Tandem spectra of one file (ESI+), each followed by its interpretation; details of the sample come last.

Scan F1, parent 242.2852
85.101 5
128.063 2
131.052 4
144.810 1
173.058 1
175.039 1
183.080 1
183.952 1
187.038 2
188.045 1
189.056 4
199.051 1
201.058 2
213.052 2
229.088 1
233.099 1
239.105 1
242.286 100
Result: Ion formula probably C16H36N+. Retention 443 s.

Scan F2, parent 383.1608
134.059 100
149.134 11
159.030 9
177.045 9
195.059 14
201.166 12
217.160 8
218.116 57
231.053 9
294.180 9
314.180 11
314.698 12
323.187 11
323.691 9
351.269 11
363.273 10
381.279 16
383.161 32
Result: Ion formula probably C21H23N2O5+. A better scan would help confirm this. Retention 438 s.

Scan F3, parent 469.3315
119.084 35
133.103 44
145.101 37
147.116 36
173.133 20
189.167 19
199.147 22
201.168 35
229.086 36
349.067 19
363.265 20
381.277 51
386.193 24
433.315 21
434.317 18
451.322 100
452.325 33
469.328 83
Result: The ion is C30H45O4+. A better scan would help confirm this. Estimated probability 0.97. Retention 438 s.
Peak formulas, by exact mass: 469.328: C30H45O4+ precursor | 451.322: C30H43O3+ loss of H2O | 433.315: C30H41O2+ loss of 2 H2O | 381.277: C26H37O2+ loss of C4H8O2 | 229.086: C14H13O3+ | 173.133: C13H17+ | 145.101: C11H13+ | 133.103: C10H13+

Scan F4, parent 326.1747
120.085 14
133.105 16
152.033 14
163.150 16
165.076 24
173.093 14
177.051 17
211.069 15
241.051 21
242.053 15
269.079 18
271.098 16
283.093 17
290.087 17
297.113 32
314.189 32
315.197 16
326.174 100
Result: Ion formula probably C20H24NO3+. A better scan would help confirm this. Some main peaks are unassigned, so the spectrum may be mixed. Retention 445 s.

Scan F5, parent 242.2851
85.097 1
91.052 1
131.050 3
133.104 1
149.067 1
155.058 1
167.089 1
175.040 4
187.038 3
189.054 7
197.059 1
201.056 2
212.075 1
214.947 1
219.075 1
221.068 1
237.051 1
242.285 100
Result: The ion is C16H36N+. A better scan would help confirm this. Retention 442 s.

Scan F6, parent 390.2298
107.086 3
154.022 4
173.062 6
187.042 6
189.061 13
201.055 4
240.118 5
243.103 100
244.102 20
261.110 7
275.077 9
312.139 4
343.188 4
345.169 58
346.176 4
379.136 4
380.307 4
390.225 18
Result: Ion formula probably C22H32NO5+. A better scan would help confirm this. Estimated probability 0.79. Retention 433 s.
Peak formulas, by exact mass: 390.225: C22H32NO5+ precursor | 345.169: C20H25O5+ loss of C2H7N | 343.188: C21H27O4+ loss of CH5NO | 243.103: C15H15O3+

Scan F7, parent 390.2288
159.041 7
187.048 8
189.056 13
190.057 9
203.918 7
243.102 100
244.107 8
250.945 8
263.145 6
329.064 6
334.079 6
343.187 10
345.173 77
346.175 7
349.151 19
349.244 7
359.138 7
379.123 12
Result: Ion formula probably C22H32NO5+. A better scan would help confirm this. Estimated probability 0.79. Retention 434 s.
Peak formulas, by exact mass: 345.173: C20H25O5+ loss of C2H7N | 263.145: C19H19O+ | 243.102: C15H15O3+ | 189.056: C11H9O3+

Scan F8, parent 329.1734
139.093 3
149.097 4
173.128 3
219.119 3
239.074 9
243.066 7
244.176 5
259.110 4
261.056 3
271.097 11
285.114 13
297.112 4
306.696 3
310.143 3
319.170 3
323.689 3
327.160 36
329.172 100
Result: Ion formula probably C18H26NaO4+. A better scan would help confirm this. Retention 440 s.

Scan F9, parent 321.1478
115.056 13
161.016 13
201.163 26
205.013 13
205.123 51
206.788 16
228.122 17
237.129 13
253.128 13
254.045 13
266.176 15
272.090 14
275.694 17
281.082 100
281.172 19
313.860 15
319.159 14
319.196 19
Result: Ion formula probably C19H22NaO3+. This ion alone may not settle the call. Some main peaks are unassigned, so the spectrum may be mixed. Retention 437 s.

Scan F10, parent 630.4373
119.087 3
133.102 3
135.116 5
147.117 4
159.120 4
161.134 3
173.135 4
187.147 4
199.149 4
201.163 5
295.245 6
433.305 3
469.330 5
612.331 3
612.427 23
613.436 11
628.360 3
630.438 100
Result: Ion formula probably C37H60NO7+. Estimated probability 0.58. Retention 438 s.
Peak formulas, by exact mass: 630.438: C37H60NO7+ precursor | 612.427: C37H58NO6+ loss of H2O | 469.330: C30H45O4+ | 295.245: C22H31+ | 201.163: C15H21+ | 199.149: C15H19+ | 187.147: C14H19+ | 173.135: C13H17+ | 161.134: C12H17+ | 147.117: C11H15+ | 135.116: C10H15+ | 133.102: C10H13+ | 119.087: C9H11+
Ranked candidates for C37H59NO7 [M+H]+: 0.38 CC(=O)OCC1(C)C(OC(C)=O)CCC2(C)C1CCC1(C)C2CC=C2C3C(C(=O)NC(C)CO)(CCC(C)C3(C)O)CCC21C | 0.09 CC(=O)OCC1(C)C(OC(C)=O)CCC2(C)C1CCC1(C)C2CC=C2C3C(C(=O)NCCCO)(CCC(C)C3(C)O)CCC21C | 0.53 other

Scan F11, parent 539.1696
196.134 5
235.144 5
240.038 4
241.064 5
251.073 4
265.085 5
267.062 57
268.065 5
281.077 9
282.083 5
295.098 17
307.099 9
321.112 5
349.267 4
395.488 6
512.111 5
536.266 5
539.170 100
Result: Ion C30H28NaO8+, likely [M+Na]+ of C30H28O8; structure open. A better scan would help confirm this. Estimated probability 0.90. Retention 444 s.
Peak formulas, by exact mass: 539.170: C30H28NaO8+ precursor | 307.099: C19H15O4+ | 295.098: C18H15O4+ | 281.077: C15H14NaO4+ | 267.062: C14H12NaO4+

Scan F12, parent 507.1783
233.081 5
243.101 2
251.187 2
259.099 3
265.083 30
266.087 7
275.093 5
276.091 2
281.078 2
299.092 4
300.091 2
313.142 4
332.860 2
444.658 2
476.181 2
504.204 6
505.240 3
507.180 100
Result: Ion formula probably C30H28NaO6+. A better scan would help confirm this. Estimated probability 0.84. Retention 446 s.
Peak formulas, by exact mass: 507.180: C30H28NaO6+ precursor | 281.078: C15H14NaO4+ | 275.093: C15H15O5+ | 265.083: C15H14NaO3+ | 259.099: C15H15O4+

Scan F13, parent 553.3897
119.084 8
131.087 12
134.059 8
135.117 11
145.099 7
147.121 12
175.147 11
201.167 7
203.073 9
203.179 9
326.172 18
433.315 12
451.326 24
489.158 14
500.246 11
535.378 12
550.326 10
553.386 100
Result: Ion formula probably C35H53O5+. A better scan would help confirm this. Retention 442 s.

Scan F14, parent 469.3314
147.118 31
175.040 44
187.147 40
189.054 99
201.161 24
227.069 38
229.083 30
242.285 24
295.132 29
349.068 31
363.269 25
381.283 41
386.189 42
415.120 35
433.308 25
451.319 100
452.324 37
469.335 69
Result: Ion formula probably C30H45O4+. Retention 441 s.

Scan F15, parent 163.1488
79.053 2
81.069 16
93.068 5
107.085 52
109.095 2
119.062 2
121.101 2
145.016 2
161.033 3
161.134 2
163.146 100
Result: Formula candidates: C12H19+ (score 0.75, explains 60%). If C12H19+: assigned ions: 107.085 C8H11+, 81.069 C6H9+. Retention 447 s.

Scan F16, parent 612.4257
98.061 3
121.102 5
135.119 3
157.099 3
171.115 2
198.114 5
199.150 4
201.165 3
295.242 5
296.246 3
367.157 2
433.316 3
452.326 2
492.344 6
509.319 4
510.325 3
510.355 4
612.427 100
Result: Ion formula probably C37H58NO6+. A better scan would help confirm this. Estimated probability 0.81. Retention 435 s.
Peak formulas, by exact mass: 612.427: C37H58NO6+ precursor | 510.355: C32H48NO4+ | 510.325: C31H44NO5+ | 295.242: C22H31+ | 201.165: C15H21+ | 199.150: C15H19+ | 198.114: C10H16NO3+ | 135.119: C10H15+ | 121.102: C9H13+ | 98.061: C5H8NO+

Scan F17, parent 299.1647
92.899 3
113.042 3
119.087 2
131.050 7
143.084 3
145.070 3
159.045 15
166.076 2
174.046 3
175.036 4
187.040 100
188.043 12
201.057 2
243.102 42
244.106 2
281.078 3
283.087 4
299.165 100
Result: Ion formula probably C19H23O3+. A better scan would help confirm this. Estimated probability 0.87. Retention 434 s.
Peak formulas, by exact mass: 299.165: C19H23O3+ precursor | 243.102: C15H15O3+ loss of C4H8 | 187.040: C11H7O3+ | 159.045: C10H7O2+ | 131.050: C9H7O+
Ranked candidates for C19H22O3 [M+H]+: 0.11 7-hydroxy-6,8-bis(3-methylbut-2-enyl)chromen-2-one, CC(C)=CCc1cc2ccc(=O)oc2c(CC=C(C)C)c1O | 0.04 7-hydroxy-5,6-bis(3-methylbut-2-enyl)chromen-2-one, CC(C)=CCc1c(O)cc2oc(=O)ccc2c1CC=C(C)C | 0.85 other

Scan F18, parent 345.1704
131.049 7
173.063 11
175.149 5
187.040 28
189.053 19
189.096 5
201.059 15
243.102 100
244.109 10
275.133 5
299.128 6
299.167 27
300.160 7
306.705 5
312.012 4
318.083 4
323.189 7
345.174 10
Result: Ion C20H25O5+, likely [M+H]+ of C20H24O5; structure open. Estimated probability 0.83. Retention 435 s.
Peak formulas, by exact mass: 345.174: C20H25O5+ precursor | 299.167: C19H23O3+ loss of CH2O2 | 299.128: C18H19O4+ loss of C2H6O | 243.102: C15H15O3+ | 187.040: C11H7O3+ | 175.149: C13H19+ | 131.049: C9H7O+

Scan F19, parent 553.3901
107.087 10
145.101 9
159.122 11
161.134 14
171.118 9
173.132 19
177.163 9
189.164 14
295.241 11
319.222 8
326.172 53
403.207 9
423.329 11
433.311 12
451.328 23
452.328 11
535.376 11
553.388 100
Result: Ion formula probably C35H53O5+. A better scan would help confirm this. Retention 444 s.

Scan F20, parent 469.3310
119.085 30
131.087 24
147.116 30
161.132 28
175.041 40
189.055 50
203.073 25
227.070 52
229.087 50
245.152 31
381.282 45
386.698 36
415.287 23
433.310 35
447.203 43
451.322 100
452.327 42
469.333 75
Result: Ion formula probably C30H45O4+. Estimated probability 0.75. Retention 439 s.
Peak formulas, by exact mass: 469.333: C30H45O4+ precursor | 451.322: C30H43O3+ loss of H2O | 433.310: C30H41O2+ loss of 2 H2O | 415.287: C26H39O4+ loss of C4H6 | 381.282: C26H37O2+ loss of C4H8O2 | 245.152: C16H21O2+ | 229.087: C14H13O3+ | 227.070: C14H11O3+ | 189.055: C11H9O3+ | 175.041: C10H7O3+ | 161.132: C12H17+ | 131.087: C10H11+ | 119.085: C9H11+

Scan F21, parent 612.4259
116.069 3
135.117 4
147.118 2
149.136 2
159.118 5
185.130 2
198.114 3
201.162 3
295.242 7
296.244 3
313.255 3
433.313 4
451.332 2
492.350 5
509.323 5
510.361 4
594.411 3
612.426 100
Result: Ion formula probably C37H58NO6+. Estimated probability 0.59. Retention 437 s.
Peak formulas, by exact mass: 612.426: C37H58NO6+ precursor | 510.361: C32H48NO4+ | 492.350: C32H46NO3+ | 433.313: C30H41O2+ | 313.255: C22H33O+ | 295.242: C22H31+ | 198.114: C10H16NO3+ | 159.118: C12H15+ | 147.118: C11H15+ | 135.117: C10H15+

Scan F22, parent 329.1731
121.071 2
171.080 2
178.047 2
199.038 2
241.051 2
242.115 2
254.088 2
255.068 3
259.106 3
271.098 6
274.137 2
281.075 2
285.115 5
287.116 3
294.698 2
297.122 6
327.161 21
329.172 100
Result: Ion formula probably C18H26NaO4+. A better scan would help confirm this. Retention 438 s.

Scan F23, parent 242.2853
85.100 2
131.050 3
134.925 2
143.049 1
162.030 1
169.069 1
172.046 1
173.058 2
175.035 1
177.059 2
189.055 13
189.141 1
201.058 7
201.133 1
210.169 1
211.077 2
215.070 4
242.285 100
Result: The ion is C16H36N+. A better scan would help confirm this. Retention 440 s.

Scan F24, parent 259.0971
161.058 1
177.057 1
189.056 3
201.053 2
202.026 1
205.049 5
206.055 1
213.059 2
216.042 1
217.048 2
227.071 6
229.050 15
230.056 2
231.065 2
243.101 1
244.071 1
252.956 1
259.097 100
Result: Ion C15H15O4+, likely [M+H]+ of C15H14O4; structure open. Likely class: Coumarins and derivatives. Estimated probability 0.89. Retention 447 s.
Peak formulas, by exact mass: 259.097: C15H15O4+ precursor | 231.065: C13H11O4+ loss of C2H4 | 229.050: C13H9O4+ loss of C2H6 | 227.071: C14H11O3+ loss of CH4O | 205.049: C11H9O4+ loss of C4H6 | 189.056: C11H9O3+ loss of C4H6O
Ranked candidates for C15H14O4 [M+H]+: 0.24 Xanthoxyletin, COc1c2c(cc3oc(=O)ccc13)OC(C)(C)C=C2 | 0.07 5-Methoxyseselin, COc1cc2c(c3oc(=O)ccc13)C=CC(C)(C)O2 | 0.69 other

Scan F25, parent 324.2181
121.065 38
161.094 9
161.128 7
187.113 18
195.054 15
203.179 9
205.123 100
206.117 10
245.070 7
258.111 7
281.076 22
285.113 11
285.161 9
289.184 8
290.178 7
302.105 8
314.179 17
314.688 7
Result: Ion formula probably C18H30NO4+. Estimated probability 0.90. Retention 439 s.
Peak formulas, by exact mass: 290.178: C17H24NO3+ loss of CH6O | 206.117: C12H16NO2+ | 205.123: C13H17O2+ | 203.179: C15H23+ | 121.065: C8H9O+

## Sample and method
Organism or sample type: Citrus sinensis
Acquired on: maXis 4G
Preparation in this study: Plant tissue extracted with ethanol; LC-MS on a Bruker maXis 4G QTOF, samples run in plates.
Health: Sick
Hlb disease rating: 4.5
Material: Roots
Genotype: rootstock: Sour Orange
Strain: Parson Brown
Project: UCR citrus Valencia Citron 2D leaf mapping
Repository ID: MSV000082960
